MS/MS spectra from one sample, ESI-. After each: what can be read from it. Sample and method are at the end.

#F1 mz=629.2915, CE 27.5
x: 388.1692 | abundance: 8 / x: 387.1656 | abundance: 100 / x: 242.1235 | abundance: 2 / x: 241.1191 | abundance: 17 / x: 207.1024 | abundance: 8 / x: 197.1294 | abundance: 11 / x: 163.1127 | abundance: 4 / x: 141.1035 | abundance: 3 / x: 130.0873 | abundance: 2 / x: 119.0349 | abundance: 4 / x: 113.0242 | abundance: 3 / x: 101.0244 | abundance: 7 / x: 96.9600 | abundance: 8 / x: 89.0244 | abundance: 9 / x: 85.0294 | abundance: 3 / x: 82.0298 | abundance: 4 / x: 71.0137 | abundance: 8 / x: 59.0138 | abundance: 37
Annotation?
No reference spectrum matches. No confident formula. Small ions: 101.0244 C4H5O3-, 89.0244 C3H5O3-, 71.0137 C3H3O2-, 59.0138 C2H3O2-.

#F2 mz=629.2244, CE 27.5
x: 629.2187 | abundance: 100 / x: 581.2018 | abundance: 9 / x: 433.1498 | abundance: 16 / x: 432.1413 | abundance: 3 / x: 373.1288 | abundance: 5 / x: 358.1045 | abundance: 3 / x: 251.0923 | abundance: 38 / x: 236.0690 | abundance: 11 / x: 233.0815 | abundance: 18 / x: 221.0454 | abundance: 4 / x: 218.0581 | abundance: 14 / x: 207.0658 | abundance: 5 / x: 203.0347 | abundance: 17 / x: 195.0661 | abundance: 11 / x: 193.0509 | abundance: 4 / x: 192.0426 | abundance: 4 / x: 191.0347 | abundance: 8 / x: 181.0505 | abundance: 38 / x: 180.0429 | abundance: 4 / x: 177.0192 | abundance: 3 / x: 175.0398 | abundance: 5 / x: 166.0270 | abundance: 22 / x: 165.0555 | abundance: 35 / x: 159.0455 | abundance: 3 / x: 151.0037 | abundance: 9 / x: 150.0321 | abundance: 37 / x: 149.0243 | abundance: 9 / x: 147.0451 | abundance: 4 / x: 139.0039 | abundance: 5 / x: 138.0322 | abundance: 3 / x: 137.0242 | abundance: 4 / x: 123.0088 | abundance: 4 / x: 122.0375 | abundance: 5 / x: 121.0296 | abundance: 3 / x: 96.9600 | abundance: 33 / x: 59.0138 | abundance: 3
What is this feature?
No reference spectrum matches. No confident formula. Small ions: 149.0243 C8H5O3-, 137.0242 C7H5O3-, 59.0138 C2H3O2-.

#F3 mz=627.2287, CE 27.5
x: 406.1576 | abundance: 3 / x: 405.1555 | abundance: 35 | annotation: C21H25O8- / x: 358.1375 | abundance: 4 / x: 357.1338 | abundance: 46 / x: 342.1093 | abundance: 6 / x: 256.9966 | abundance: 3 / x: 209.0819 | abundance: 40 | annotation: C11H13O4- / x: 196.0693 | abundance: 4 / x: 195.0661 | abundance: 100 | annotation: C10H11O4- / x: 194.0582 | abundance: 13 | annotation: C10H10O4-• / x: 191.0713 | abundance: 3 / x: 180.0425 | abundance: 5 / x: 179.0349 | abundance: 11 | annotation: C9H7O4- / x: 176.0471 | abundance: 5 / x: 167.0347 | abundance: 3 / x: 166.0590 | abundance: 3 / x: 165.0555 | abundance: 79 | annotation: C9H9O3- / x: 164.0476 | abundance: 7 / x: 161.0240 | abundance: 6 | annotation: C9H5O3- / x: 153.0189 | abundance: 3 / x: 152.0116 | abundance: 11 | annotation: C7H4O4-• / x: 151.0389 | abundance: 3 / x: 150.0321 | abundance: 54 | annotation: C8H6O3-• / x: 149.0241 | abundance: 25 | annotation: C8H5O3- / x: 133.0504 | abundance: 14 | annotation: C5H9O4- / x: 123.0451 | abundance: 3 / x: 122.0376 | abundance: 5 / x: 121.0293 | abundance: 3 / x: 109.0293 | abundance: 3 / x: 108.0216 | abundance: 6 / x: 96.9599 | abundance: 10 / x: 88.9880 | abundance: 3 / x: 87.0088 | abundance: 2 / x: 85.0295 | abundance: 3 / x: 71.0138 | abundance: 5 | annotation: C3H3O2- / x: 59.0137 | abundance: 68 | annotation: C2H3O2-
Best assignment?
Tentatively Citrusin B, COc1cc(C(O)C(CO)Oc2c(OC)cc(C=CCO)cc2OC)ccc1OC1OC(CO)C(O)C(O)C1O or a related isomer (C27H36O13, [M+CH3COO]-). Class: Lignan glycosides. (p = 0.52).
Chance of each structure for C27H36O13 [M+CH3COO]-: Citrusin B, COc1cc(C(O)C(CO)Oc2c(OC)cc(C=CCO)cc2OC)ccc1OC1OC(CO)C(O)C(O)C1O: 0.38; not listed: 0.62

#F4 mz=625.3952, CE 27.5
x: 625.3951 | abundance: 100 | annotation: C34H57O10- (precursor) / x: 387.1647 | abundance: 8 / x: 369.1549 | abundance: 3 / x: 297.2429 | abundance: 1 / x: 269.2487 | abundance: 10 | annotation: C17H33O2- / x: 256.2377 | abundance: 1 / x: 255.2327 | abundance: 30 | annotation: C16H31O2- / x: 207.1025 | abundance: 10 | annotation: C12H15O3- / x: 163.1130 | abundance: 8 | annotation: C11H15O- / x: 119.0349 | abundance: 1 / x: 113.0244 | abundance: 3 | annotation: C5H5O3- / x: 101.0244 | abundance: 5 | annotation: C4H5O3- / x: 89.0244 | abundance: 3 | annotation: C3H5O3- / x: 85.0295 | abundance: 1 / x: 73.0295 | abundance: 2 / x: 71.0138 | abundance: 8 | annotation: C3H3O2- / x: 61.9882 | abundance: 1 / x: 59.0138 | abundance: 51 | annotation: C2H3O2-
What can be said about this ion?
Tentative composition C34H57O10-. (p = 0.80).

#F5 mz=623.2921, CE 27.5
x: 623.2946 | abundance: 100 | annotation: C28H47O15- (precursor) / x: 573.2605 | abundance: 2 / x: 445.2470 | abundance: 2 / x: 443.1856 | abundance: 2 / x: 432.2342 | abundance: 2 / x: 431.2280 | abundance: 18 / x: 265.0938 | abundance: 2 / x: 253.1817 | abundance: 2 / x: 210.0711 | abundance: 1 / x: 209.0658 | abundance: 5 / x: 191.0559 | abundance: 7 | annotation: C7H11O6- / x: 161.0463 | abundance: 1 / x: 159.0298 | abundance: 2 / x: 141.0196 | abundance: 3 | annotation: C6H5O4- / x: 129.0193 | abundance: 13 | annotation: C5H5O4- / x: 119.0353 | abundance: 1 / x: 115.0399 | abundance: 4 | annotation: C5H7O3- / x: 113.0245 | abundance: 6 | annotation: C5H5O3- / x: 111.0088 | abundance: 3 | annotation: C5H3O3- / x: 101.0244 | abundance: 7 | annotation: C4H5O3- / x: 99.0086 | abundance: 5 | annotation: C4H3O3- / x: 97.0294 | abundance: 7 | annotation: C5H5O2- / x: 96.9601 | abundance: 6 / x: 89.0245 | abundance: 5 | annotation: C3H5O3- / x: 87.0450 | abundance: 2 | annotation: C4H7O2- / x: 87.0087 | abundance: 4 | annotation: C3H3O3- / x: 85.0294 | abundance: 22 | annotation: C4H5O2- / x: 83.0138 | abundance: 5 | annotation: C4H3O2- / x: 73.0294 | abundance: 60 | annotation: C3H5O2- / x: 72.9931 | abundance: 5 | annotation: C2HO3- / x: 71.0138 | abundance: 17 | annotation: C3H3O2- / x: 69.0345 | abundance: 5 | annotation: C4H5O- / x: 68.9982 | abundance: 2 / x: 59.0137 | abundance: 11 | annotation: C2H3O2- / x: 57.0344 | abundance: 6 | annotation: C3H5O- / x: 55.0188 | abundance: 1
Best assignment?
Tentative composition C28H47O15-. (p = 0.80).

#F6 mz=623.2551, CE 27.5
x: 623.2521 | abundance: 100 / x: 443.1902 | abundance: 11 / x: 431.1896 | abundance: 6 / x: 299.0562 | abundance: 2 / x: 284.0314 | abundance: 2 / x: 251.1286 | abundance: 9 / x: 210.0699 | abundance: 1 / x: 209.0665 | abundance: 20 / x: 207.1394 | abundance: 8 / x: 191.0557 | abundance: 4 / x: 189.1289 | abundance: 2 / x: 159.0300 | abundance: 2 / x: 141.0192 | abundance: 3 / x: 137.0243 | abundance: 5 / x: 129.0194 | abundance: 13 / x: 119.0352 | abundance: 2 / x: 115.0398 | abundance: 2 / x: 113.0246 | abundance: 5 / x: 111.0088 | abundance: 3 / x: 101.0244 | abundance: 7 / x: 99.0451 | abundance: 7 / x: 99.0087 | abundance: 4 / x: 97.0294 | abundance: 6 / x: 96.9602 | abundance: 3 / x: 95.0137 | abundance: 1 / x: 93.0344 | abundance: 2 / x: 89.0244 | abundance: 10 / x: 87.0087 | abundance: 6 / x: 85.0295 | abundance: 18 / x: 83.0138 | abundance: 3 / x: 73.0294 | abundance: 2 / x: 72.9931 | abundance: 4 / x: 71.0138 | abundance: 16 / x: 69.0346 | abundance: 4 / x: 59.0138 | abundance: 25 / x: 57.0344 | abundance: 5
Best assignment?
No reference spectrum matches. No confident formula. Small ions: 159.0300 C6H7O5-, 137.0243 C7H5O3-, 129.0194 C5H5O4-, 119.0352 C4H7O4-, 115.0398 C5H7O3-, 113.0246 C5H5O3-, 111.0088 C5H3O3-, 101.0244 C4H5O3-, 99.0451 C5H7O2-, 99.0087 C4H3O3-, 97.0294 C5H5O2-, 95.0137 C5H3O2-, 93.0344 C6H5O-, 89.0244 C3H5O3-, 87.0087 C3H3O3-, 85.0295 C4H5O2-, 83.0138 C4H3O2-, 73.0294 C3H5O2-, 72.9931 C2HO3-, 71.0138 C3H3O2-, 69.0346 C4H5O-, 59.0138 C2H3O2-, 57.0344 C3H5O-. Often a marker: 137.0243 (hydroxybenzoate), 113.0246 (hexuronic acid or hexose fragment), 89.0244 (lactate); isomers are possible.

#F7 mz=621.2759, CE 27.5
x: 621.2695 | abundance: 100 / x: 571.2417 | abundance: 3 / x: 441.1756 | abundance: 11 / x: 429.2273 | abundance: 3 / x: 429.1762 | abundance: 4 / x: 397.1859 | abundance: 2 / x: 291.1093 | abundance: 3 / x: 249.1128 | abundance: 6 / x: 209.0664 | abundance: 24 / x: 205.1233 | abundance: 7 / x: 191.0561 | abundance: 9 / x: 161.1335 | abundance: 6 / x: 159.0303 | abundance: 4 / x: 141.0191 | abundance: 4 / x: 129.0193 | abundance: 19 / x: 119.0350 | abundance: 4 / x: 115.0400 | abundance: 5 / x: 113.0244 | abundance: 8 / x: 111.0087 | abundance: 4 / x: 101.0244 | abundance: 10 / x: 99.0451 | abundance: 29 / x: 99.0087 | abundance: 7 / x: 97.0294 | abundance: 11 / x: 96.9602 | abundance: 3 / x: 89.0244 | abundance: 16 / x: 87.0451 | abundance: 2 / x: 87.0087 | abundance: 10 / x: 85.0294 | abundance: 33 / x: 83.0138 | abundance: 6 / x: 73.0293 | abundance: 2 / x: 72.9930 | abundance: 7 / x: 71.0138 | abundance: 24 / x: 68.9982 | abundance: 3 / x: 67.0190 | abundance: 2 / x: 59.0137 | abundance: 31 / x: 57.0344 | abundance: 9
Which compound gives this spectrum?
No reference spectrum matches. Ranked ion formulas (unconfirmed): C33H41N4O6S- (score 0.12, explains 100%). Small ions: 161.1335 C12H17-, 159.0303 C6H7O5-, 119.0350 C4H7O4-, 115.0400 C5H7O3-, 113.0244 C5H5O3-, 111.0087 C5H3O3-, 101.0244 C4H5O3-, 99.0451 C5H7O2-, 99.0087 C4H3O3-, 97.0294 C5H5O2-, 89.0244 C3H5O3-, 87.0451 C4H7O2-, 87.0087 C3H3O3-, 85.0294 C4H5O2-, 83.0138 C4H3O2-, 73.0293 C3H5O2-, 72.9930 C2HO3-, 71.0138 C3H3O2-, 67.0190 C4H3O-, 59.0137 C2H3O2-, 57.0344 C3H5O-. Often a marker: 113.0244 (hexuronic acid or hexose fragment), 89.0244 (lactate); isomers are possible.

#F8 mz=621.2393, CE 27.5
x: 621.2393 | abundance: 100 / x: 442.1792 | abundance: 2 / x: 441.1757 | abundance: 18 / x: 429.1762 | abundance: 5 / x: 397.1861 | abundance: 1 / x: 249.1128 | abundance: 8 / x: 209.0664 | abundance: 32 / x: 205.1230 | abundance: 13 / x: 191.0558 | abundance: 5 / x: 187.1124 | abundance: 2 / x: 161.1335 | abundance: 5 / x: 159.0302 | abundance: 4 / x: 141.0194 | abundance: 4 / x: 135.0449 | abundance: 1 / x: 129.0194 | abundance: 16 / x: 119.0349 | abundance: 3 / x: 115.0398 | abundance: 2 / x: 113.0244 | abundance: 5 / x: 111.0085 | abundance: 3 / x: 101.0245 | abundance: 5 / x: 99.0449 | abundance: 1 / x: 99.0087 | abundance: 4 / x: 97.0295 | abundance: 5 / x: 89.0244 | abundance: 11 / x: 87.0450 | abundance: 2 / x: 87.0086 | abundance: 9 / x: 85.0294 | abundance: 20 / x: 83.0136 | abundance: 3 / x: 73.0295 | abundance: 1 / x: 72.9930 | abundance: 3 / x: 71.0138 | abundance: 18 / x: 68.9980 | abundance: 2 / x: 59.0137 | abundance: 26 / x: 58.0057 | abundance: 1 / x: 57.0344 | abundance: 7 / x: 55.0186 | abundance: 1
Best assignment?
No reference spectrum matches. Ranked ion formulas (unconfirmed): C32H37N4O7S- (score 0.23, explains 100%). Mass differences fit C6H12O6 to 441.1757. Small ions: 161.1335 C12H17-, 159.0302 C6H7O5-, 129.0194 C5H5O4-, 115.0398 C5H7O3-, 113.0244 C5H5O3-, 111.0085 C5H3O3-, 101.0245 C4H5O3-, 99.0087 C4H3O3-, 97.0295 C5H5O2-, 89.0244 C3H5O3-, 87.0450 C4H7O2-, 87.0086 C3H3O3-, 85.0294 C4H5O2-, 83.0136 C4H3O2-, 72.9930 C2HO3-, 71.0138 C3H3O2-, 59.0137 C2H3O2-, 57.0344 C3H5O-. Often a marker: 89.0244 (lactate); isomers are possible.

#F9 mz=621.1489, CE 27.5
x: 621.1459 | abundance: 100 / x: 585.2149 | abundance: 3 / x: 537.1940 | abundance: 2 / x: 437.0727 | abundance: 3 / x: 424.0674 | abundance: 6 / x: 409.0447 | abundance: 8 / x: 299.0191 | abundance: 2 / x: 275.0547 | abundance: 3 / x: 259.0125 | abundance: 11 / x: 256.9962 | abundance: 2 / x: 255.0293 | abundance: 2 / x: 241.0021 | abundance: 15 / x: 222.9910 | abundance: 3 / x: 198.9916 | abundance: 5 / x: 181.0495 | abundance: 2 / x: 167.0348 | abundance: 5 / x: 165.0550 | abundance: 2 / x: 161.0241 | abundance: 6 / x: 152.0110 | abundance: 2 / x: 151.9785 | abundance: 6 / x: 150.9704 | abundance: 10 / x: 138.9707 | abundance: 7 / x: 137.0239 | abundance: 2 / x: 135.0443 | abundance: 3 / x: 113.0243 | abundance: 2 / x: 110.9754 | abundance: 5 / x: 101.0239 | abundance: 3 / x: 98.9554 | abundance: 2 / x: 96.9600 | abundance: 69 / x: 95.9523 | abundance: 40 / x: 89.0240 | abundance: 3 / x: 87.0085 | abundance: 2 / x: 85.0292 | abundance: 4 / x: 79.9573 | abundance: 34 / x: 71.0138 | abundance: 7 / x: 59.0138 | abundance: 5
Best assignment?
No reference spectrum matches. No confident formula. Small ions: 85.0292 C4H5O2-, 71.0138 C3H3O2-, 59.0138 C2H3O2-.

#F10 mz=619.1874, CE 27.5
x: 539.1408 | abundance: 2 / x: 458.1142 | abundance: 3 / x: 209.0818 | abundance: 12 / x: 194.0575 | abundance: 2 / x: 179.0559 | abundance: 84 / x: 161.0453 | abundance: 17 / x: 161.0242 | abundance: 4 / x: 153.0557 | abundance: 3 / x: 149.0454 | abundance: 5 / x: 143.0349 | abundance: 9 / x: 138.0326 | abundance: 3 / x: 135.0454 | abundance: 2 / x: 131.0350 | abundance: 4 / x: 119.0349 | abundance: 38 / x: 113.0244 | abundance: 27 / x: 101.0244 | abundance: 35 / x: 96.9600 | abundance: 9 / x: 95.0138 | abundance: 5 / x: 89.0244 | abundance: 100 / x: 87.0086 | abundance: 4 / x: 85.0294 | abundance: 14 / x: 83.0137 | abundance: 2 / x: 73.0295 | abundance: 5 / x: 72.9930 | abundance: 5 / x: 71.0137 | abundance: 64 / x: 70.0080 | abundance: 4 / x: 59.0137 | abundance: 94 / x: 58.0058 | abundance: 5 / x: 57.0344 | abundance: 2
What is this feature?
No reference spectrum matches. Ranked ion formulas (unconfirmed): C26H35O17- (score 0.87, explains 90%); C31H31N4O8S- (score 0.10, explains 93%). Top candidate: [M-H]- of C26H36O17. Assuming C26H35O17-: main product ions: 209.0818 C11H13O4-, 179.0559 C6H11O6-, 161.0453 C6H9O5-, 149.0454 C5H9O5-, 143.0349 C6H7O4-, 119.0349 C4H7O4-, 113.0244 C5H5O3-, 101.0244 C4H5O3-, 95.0138 C5H3O2-, 89.0244 C3H5O3-, 85.0294 C4H5O2-, 73.0295 C3H5O2-, 72.9930 C2HO3-, 71.0137 C3H3O2-, 59.0137 C2H3O2-.

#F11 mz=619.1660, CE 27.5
x: 619.1650 | abundance: 46 | annotation: C29H31O15- (precursor) / x: 444.1225 | abundance: 10 / x: 443.1189 | abundance: 100 / x: 425.1092 | abundance: 7 | annotation: C19H21O11- loss of C10H10O4 / x: 381.1182 | abundance: 4 / x: 267.0714 | abundance: 40 / x: 249.0610 | abundance: 11 / x: 193.0504 | abundance: 36 | annotation: C10H9O4- / x: 179.0356 | abundance: 2 / x: 175.0395 | abundance: 18 | annotation: C10H7O3- / x: 175.0254 | abundance: 3 / x: 161.0241 | abundance: 4 | annotation: C9H5O3- / x: 160.0166 | abundance: 14 / x: 149.0605 | abundance: 6 | annotation: C9H9O2- / x: 135.0454 | abundance: 2 / x: 134.0373 | abundance: 60 | annotation: C8H6O2-• / x: 133.0296 | abundance: 5 | annotation: C8H5O2- / x: 132.0216 | abundance: 4 / x: 117.0347 | abundance: 5 | annotation: C8H5O- / x: 117.0192 | abundance: 3 / x: 113.0244 | abundance: 25 | annotation: C5H5O3- / x: 103.0044 | abundance: 2 / x: 101.0249 | abundance: 2 / x: 99.0087 | abundance: 11 | annotation: C4H3O3- / x: 96.9600 | abundance: 10 / x: 95.0137 | abundance: 4 | annotation: C5H3O2- / x: 89.0245 | abundance: 5 | annotation: C3H5O3- / x: 87.0086 | abundance: 7 | annotation: C3H3O3- / x: 85.0295 | abundance: 16 | annotation: C4H5O2- / x: 75.0086 | abundance: 13 | annotation: C2H3O3- / x: 72.9930 | abundance: 5 | annotation: C2HO3- / x: 71.0138 | abundance: 16 | annotation: C3H3O2- / x: 59.0138 | abundance: 14 | annotation: C2H3O2- / x: 57.0348 | abundance: 2
Which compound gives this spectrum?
Likely formula C29H32O15 ([M-H]-, ion C29H31O15-). Class: Organooxygen compounds. (p = 1.00).

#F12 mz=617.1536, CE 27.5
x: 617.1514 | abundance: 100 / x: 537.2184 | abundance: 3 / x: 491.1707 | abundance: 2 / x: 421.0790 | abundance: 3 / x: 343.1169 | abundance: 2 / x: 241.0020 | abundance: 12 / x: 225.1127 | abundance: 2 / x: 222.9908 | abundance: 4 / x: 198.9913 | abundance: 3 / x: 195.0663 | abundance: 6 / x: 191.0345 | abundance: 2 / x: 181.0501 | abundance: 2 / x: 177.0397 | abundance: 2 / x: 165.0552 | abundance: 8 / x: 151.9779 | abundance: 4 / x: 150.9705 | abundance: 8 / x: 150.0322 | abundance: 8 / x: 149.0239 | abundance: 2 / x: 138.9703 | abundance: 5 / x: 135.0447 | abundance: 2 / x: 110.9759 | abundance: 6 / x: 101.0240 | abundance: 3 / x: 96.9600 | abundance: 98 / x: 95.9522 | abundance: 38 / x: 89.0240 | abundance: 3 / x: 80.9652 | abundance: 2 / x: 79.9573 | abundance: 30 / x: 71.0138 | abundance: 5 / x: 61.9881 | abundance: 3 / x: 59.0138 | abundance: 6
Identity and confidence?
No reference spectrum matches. Ranked ion formulas (unconfirmed): C31H29N4O6S2- (score 0.09, explains 87%). Small ions: 59.0138 C2H3O2-.

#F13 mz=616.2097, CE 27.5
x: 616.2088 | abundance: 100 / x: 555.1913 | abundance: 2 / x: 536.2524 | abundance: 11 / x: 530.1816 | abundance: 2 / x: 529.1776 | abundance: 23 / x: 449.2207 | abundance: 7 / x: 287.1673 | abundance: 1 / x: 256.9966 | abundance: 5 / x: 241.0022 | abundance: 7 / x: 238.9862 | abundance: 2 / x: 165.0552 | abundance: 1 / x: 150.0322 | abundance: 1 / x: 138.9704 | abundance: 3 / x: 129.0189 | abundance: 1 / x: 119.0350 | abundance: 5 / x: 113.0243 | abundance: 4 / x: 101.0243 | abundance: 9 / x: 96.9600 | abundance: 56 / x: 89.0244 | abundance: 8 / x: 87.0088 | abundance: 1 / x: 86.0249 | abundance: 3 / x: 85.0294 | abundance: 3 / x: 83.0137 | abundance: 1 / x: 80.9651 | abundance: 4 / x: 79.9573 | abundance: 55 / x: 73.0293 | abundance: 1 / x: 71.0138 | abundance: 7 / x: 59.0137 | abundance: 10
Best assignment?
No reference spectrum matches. No confident formula. Mass differences fit SO3 to 536.2524. Small ions: 119.0350 C4H7O4-, 113.0243 C5H5O3-, 101.0243 C4H5O3-, 89.0244 C3H5O3-, 86.0249 C3H4NO2-, 85.0294 C4H5O2-, 71.0138 C3H3O2-, 59.0137 C2H3O2-.

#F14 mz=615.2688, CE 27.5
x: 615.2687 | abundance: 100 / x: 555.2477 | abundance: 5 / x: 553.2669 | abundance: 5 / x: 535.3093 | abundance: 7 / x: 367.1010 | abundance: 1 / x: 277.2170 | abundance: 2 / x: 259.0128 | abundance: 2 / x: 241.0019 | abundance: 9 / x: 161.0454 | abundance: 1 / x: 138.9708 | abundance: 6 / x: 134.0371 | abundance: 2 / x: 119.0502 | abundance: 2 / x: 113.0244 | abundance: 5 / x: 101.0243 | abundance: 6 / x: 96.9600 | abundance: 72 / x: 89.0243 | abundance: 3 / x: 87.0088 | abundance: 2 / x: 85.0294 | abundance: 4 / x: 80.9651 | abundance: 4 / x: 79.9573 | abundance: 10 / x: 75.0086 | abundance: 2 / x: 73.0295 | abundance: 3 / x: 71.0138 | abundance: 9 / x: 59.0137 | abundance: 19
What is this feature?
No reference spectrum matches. No confident formula. Small ions: 113.0244 C5H5O3-, 101.0243 C4H5O3-, 85.0294 C4H5O2-, 71.0138 C3H3O2-, 59.0137 C2H3O2-.

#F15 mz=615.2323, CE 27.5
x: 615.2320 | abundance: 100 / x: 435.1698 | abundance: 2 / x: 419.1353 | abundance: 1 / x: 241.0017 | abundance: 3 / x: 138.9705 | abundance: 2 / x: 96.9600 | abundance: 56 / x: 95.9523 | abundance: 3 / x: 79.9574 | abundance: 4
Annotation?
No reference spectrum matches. Ranked ion formulas (unconfirmed): C30H39N4O6S2- (score 0.10, explains 97%).

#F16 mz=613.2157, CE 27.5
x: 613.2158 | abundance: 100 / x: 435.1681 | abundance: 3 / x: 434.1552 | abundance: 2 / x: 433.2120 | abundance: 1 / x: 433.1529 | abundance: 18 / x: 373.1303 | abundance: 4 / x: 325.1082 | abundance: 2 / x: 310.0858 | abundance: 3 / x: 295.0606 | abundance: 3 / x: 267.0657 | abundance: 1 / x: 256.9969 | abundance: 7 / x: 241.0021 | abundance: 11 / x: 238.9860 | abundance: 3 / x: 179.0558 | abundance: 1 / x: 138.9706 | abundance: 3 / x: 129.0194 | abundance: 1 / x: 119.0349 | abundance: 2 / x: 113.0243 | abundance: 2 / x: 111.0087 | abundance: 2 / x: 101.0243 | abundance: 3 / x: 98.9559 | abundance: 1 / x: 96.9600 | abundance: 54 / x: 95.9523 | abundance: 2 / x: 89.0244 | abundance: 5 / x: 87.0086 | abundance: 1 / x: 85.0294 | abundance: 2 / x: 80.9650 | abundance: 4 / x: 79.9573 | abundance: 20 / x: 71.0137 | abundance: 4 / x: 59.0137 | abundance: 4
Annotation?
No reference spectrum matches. No confident formula. Mass differences fit C6H12O6 to 433.1529. Small ions: 101.0243 C4H5O3-, 89.0244 C3H5O3-, 71.0137 C3H3O2-, 59.0137 C2H3O2-.

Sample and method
Source given for the study: Bassia scoparia
Instrument: Q Exactive
Dataset: Reference metabolome of Bassia scoparia, several tissues, redundant spectra removed
